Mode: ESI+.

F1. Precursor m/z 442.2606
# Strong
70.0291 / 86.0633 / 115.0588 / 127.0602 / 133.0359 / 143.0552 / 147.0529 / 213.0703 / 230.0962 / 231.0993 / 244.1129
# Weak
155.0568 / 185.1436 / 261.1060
Small ions: 70.0291 C3H4NO+. No formula scored well. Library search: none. Retention time: 1.4 min.

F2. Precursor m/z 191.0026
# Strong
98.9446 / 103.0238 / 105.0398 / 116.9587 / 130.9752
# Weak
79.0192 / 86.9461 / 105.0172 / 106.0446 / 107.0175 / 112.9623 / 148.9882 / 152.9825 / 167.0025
Reads as inorganic or metal-containing ion. A better scan would help confirm this. (p = 0.78). Retention time: 1.6 min.

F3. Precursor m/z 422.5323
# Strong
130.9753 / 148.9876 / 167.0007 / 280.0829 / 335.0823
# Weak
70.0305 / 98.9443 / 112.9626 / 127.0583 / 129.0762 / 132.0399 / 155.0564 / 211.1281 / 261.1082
Reads as inorganic or metal-containing ion. A better scan would help confirm this. (p = 0.78). Retention time: 1.6 min.

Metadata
Organism listed for the study: Skin microbe isolates
Instrument: impact HD
Study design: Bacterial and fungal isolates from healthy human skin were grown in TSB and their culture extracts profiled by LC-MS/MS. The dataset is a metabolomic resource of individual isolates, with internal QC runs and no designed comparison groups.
Run details: material: culture extract of skin isolate; extract: SPE HLB, 100% MeOH elution; setting: human skin isolate; medium: TSB
Data set: Human Skin Microbiome Isolates
